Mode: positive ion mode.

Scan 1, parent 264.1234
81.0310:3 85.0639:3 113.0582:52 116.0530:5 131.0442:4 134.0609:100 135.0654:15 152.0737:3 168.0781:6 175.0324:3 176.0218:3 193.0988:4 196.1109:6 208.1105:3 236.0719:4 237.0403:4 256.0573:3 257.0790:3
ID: C14H18NO4+; most likely C14H17NO4 as [M+H]+. No structure assigned. (p = 0.75). RT = 414 s.
Peak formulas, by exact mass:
113.0582 = C6H9O2+ (C8H9NO2 lost)
134.0609 = C8H8NO+ (C6H10O3 lost)

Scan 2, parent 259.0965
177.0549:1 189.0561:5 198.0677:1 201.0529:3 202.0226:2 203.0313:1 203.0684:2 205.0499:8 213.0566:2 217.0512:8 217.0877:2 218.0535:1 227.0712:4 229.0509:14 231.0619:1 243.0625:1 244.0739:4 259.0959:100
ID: C15H15O4+; most likely C15H14O4 as [M+H]+. No structure assigned. Class: Coumarins and derivatives. (p = 0.89). RT = 420 s.
Chance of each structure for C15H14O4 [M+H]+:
Xanthoxyletin, COc1c2c(cc3oc(=O)ccc13)OC(C)(C)C=C2 (0.24)
5-Methoxyseselin, COc1cc2c(c3oc(=O)ccc13)C=CC(C)(C)O2 (0.07)
none of these (0.69)
Peak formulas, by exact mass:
177.0549 = C10H9O3+ (C5H6O lost)
201.0529 = C12H9O3+ (C3H6O lost)
203.0684 = C12H11O3+ (C3H4O lost)
205.0499 = C11H9O4+ (C4H6 lost)
227.0712 = C14H11O3+ (CH4O lost)
229.0509 = C13H9O4+ (C2H6 lost)
259.0959 = precursor

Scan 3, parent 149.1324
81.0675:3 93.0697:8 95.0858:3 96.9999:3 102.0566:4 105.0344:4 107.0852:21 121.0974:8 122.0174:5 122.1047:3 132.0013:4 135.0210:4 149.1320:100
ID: Composition C11H17+; not identified further. This scan alone may not settle the call. RT = 420 s

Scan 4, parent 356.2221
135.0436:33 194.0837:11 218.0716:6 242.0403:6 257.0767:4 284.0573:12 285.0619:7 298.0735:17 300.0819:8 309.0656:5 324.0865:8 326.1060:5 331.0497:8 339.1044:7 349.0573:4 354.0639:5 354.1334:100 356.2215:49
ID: Tentative composition C22H30NO3+. This scan alone may not settle the call. Some main peaks are unassigned, so the spectrum may be mixed. RT = 420 s

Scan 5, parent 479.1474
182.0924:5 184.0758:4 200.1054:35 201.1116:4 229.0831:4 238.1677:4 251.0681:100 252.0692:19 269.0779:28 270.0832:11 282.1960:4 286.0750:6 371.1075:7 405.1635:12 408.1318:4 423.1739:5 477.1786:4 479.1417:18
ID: Composition C28H24NaO6+; not identified further. This scan alone may not settle the call. (p = 0.97). RT = 421 s.
Peak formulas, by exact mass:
229.0831 = C12H14NaO3+
269.0779 = C14H14NaO4+
371.1075 = C27H15O2+ (CH9NaO4 lost)
479.1417 = precursor

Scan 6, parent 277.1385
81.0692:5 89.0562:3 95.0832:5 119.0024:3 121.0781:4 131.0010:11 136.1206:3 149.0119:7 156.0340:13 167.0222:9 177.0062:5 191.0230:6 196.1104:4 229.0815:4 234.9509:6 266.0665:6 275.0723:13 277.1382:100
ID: Neutral losses: C2H8NO4P to 136.1206. RT = 422 s

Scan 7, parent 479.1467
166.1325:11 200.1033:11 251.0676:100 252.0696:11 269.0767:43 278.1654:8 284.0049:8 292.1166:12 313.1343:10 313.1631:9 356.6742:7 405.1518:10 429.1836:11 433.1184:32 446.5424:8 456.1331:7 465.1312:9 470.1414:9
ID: Composition C28H24NaO6+; not identified further. This scan alone may not settle the call. (p = 0.97). RT = 422 s.
Peak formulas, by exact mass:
269.0767 = C14H14NaO4+
465.1312 = C27H22NaO6+ (CH2 lost)

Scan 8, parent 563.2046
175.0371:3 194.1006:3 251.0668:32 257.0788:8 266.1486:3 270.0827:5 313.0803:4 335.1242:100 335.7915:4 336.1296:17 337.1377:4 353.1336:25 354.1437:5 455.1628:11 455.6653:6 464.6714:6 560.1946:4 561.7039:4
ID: C33H32NaO7+; most likely C33H32O7 as [M+Na]+. No structure assigned. (p = 0.81). RT = 423 s.
Peak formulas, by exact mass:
251.0668 = C14H12NaO3+
313.0803 = C19H14NaO3+
337.1377 = C19H22NaO4+
353.1336 = C19H22NaO5+

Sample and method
Organism: Citrus sinensis
Instrument: maXis 4G
Preparation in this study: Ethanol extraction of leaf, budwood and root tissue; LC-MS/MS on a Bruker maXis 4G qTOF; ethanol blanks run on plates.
Run details: disease rating: 5; material: Roots; health: Sick; strain: Valencia scion; extract: ethanol; genotype: rootstock Swingle; setting: orchard grove
Study: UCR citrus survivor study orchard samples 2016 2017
